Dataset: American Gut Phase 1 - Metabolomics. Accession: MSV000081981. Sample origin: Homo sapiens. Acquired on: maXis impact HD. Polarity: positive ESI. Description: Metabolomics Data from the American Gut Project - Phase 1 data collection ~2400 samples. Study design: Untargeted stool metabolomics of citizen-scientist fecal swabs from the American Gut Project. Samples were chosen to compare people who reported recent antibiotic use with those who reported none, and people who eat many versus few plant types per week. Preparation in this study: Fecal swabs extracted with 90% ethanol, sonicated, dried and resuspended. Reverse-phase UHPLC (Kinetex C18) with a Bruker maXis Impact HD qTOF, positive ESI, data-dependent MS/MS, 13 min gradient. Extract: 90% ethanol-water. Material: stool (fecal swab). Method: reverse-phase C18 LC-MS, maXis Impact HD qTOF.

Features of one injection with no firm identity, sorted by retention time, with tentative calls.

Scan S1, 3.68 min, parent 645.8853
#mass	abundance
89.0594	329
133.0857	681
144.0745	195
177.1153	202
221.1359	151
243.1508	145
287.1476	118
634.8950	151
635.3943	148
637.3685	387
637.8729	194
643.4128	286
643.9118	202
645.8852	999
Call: Fragments with one fitting formula: 133.0857 C6H13O3+, 89.0594 C4H9O2+. Possible markers: 133.0857 (polyethylene glycol unit), 89.0594 (polyethylene glycol unit). No confident formula. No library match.

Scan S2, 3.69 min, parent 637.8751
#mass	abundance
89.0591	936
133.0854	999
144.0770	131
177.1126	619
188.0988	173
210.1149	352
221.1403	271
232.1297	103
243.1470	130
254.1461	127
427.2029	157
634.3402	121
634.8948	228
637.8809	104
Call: Fragments with one fitting formula: 89.0591 C4H9O2+. Possible markers: 89.0591 (polyethylene glycol unit). No confident formula. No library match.

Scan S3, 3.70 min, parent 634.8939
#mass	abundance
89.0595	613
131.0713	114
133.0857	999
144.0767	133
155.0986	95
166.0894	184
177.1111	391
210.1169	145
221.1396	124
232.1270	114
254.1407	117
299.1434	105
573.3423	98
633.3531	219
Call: Fragments with one fitting formula: 144.0767 C5H10N3O2+, 133.0857 C6H13O3+, 89.0595 C4H9O2+. Possible markers: 133.0857 (polyethylene glycol unit), 89.0595 (polyethylene glycol unit). No confident formula. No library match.

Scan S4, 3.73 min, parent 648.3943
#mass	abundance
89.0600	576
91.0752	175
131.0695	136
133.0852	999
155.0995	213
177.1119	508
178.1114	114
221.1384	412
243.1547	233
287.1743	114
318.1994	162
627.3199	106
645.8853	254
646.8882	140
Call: Main product ions: 221.1384 C10H21O5+, 177.1119 C8H17O4+, 133.0852 C6H13O3+, 89.0600 C4H9O2+. Ion formula probably C32H58NO12+.

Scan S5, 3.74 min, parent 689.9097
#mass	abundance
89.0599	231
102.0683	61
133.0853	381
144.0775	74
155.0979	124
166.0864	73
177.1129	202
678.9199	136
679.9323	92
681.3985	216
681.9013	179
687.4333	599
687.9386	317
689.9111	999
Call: Fragments with one fitting formula: 166.0864 C9H12NO2+, 89.0599 C4H9O2+. Possible markers: 89.0599 (polyethylene glycol unit). No confident formula. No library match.

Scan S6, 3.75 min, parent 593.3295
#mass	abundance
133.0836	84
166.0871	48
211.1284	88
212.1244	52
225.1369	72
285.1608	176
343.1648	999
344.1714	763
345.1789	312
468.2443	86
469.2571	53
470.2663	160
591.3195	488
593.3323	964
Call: Main product ions: 345.1789 C19H25N2O4+, 343.1648 C19H23N2O4+, 211.1284 C7H19N2O5+. Ion C33H45N4O6+, likely [M+H]+ of C33H44N4O6; structure open. Likely class: Tetrapyrroles and derivatives.
Possible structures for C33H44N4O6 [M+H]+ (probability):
  CCC1=C(C)C(=O)NC1CC1=NC(=Cc2[nH]c(CC3NC(=O)C(CC)C3C)c(C)c2CCC(=O)O)C(CCC(=O)O)=C1C (in silico) (12%)
  CCC=C(C)C(Cc1[nH]c(C=C2N=C(CC3NC(=O)C(C)=C3CC)C(C)=C2CCC(=O)O)c(CCC(=O)O)c1C)NC=O (4%)
  other (84%)

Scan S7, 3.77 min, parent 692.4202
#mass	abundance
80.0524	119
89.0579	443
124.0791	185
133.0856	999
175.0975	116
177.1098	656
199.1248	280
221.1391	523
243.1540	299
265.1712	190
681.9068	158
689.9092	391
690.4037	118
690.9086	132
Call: Ion formula probably C34H62NO13+. A better scan would help confirm this.

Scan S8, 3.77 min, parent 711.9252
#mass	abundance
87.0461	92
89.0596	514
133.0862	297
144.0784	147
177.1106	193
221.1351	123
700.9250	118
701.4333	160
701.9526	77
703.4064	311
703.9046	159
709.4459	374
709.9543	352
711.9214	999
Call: Fragments with one fitting formula: 133.0862 C6H13O3+, 89.0596 C4H9O2+. Possible markers: 133.0862 (polyethylene glycol unit), 89.0596 (polyethylene glycol unit). No confident formula. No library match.

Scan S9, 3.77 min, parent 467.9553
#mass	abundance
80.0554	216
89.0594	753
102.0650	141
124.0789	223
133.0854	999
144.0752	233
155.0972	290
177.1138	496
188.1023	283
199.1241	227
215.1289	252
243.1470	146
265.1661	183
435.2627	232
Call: Fragments with one fitting formula: 89.0594 C4H9O2+. Possible markers: 89.0594 (polyethylene glycol unit). No confident formula. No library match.

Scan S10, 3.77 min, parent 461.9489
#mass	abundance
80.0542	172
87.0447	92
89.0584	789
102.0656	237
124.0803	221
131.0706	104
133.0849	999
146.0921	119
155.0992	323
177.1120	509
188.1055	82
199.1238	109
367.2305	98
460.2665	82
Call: Fragments with one fitting formula: 146.0921 C5H12N3O2+, 131.0706 C6H11O3+, 102.0656 C3H8N3O+. No confident formula. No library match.

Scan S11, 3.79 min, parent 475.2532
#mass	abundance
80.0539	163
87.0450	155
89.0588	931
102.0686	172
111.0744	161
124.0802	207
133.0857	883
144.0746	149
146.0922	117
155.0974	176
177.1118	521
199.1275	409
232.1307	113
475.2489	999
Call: Fragments with one fitting formula: 146.0922 C5H12N3O2+, 133.0857 C6H13O3+. Possible markers: 133.0857 (polyethylene glycol unit). No confident formula. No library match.

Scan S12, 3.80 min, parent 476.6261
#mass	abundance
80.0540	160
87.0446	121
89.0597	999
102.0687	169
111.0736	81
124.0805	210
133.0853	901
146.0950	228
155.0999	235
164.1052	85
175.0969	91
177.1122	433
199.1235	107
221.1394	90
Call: Fragments with one fitting formula: 89.0597 C4H9O2+, 87.0446 C4H7O2+. Possible markers: 89.0597 (polyethylene glycol unit). No confident formula. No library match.

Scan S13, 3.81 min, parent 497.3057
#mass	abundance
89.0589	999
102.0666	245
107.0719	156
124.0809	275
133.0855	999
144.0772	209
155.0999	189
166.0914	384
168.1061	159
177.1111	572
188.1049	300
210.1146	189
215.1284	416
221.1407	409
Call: Fragments with one fitting formula: 133.0855 C6H13O3+, 89.0589 C4H9O2+. Possible markers: 133.0855 (polyethylene glycol unit), 89.0589 (polyethylene glycol unit). No confident formula. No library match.

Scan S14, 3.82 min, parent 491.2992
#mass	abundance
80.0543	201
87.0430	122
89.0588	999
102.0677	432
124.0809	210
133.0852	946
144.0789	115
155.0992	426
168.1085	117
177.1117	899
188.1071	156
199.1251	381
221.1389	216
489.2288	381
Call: Ion formula probably C28H43O7+. Another ion of the same compound would help confirm this.

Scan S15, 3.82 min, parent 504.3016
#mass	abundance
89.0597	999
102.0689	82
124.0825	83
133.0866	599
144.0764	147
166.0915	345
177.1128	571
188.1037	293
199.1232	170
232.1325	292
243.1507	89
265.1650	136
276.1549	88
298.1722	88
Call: Ion formula probably C21H46NO12+. A better scan would help confirm this.
